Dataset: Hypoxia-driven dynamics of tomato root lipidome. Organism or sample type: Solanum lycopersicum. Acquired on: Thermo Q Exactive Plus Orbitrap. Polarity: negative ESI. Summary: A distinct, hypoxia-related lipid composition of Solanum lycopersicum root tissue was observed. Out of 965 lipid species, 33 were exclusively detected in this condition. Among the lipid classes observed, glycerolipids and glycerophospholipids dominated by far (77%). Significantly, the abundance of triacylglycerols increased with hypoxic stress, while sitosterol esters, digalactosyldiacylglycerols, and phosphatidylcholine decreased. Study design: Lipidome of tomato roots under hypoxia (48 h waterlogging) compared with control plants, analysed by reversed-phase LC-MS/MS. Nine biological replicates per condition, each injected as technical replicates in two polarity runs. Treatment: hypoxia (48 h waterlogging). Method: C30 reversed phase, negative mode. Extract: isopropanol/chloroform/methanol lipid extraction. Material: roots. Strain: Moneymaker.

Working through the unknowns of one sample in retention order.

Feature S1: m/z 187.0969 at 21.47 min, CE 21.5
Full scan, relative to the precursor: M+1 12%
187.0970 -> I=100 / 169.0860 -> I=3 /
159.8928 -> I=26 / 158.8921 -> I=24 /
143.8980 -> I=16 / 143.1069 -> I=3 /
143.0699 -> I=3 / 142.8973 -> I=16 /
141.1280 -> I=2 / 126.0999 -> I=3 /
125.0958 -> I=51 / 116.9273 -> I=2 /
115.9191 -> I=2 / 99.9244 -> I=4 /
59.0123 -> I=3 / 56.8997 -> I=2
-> Likely inorganic or metal-containing ion. This scan alone may not settle the call.

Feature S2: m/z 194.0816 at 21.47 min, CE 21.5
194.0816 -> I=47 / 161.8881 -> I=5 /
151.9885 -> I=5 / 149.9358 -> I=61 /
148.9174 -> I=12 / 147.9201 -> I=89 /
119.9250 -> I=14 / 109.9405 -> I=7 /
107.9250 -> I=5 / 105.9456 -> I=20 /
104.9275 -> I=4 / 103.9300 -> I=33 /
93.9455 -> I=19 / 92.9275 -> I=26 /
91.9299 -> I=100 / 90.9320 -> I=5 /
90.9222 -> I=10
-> Likely inorganic or metal-containing ion. The spectrum may be mixed.

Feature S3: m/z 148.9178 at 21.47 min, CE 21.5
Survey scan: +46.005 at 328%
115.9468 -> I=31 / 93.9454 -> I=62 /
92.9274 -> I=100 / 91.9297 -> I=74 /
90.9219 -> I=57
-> Likely inorganic or metal-containing ion.

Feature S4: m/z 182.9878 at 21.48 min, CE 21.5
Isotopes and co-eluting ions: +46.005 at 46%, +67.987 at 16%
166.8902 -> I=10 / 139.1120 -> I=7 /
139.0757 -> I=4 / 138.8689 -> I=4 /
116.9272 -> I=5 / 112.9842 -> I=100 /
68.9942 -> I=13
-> Likely inorganic or metal-containing ion.

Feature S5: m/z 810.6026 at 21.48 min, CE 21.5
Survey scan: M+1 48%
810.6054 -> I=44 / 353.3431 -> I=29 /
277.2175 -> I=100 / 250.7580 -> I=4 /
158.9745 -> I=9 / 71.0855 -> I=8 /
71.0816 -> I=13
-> Ion C46H85NO8P-, likely [M-H]- of C46H86NO8P; structure open. Class: Glycerophospholipids. This scan alone may not settle the call.
Peak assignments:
  810.6054 = precursor
  353.3431 = C23H45O2-
  277.2175 = C18H29O2-

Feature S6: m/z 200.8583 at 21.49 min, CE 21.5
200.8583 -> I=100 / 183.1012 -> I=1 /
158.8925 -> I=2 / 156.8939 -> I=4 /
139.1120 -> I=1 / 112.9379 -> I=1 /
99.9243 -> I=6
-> Likely inorganic or metal-containing ion.

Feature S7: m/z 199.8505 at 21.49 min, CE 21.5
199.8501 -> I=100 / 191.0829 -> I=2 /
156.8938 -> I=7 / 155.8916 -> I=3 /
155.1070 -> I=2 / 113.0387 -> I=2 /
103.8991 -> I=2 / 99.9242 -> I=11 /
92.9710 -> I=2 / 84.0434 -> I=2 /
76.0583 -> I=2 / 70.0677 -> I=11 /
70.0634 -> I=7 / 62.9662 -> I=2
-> Likely inorganic or metal-containing ion.

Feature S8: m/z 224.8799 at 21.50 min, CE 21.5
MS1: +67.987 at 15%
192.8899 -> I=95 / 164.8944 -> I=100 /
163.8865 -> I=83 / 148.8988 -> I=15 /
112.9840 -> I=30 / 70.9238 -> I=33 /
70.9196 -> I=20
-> Likely inorganic or metal-containing ion.
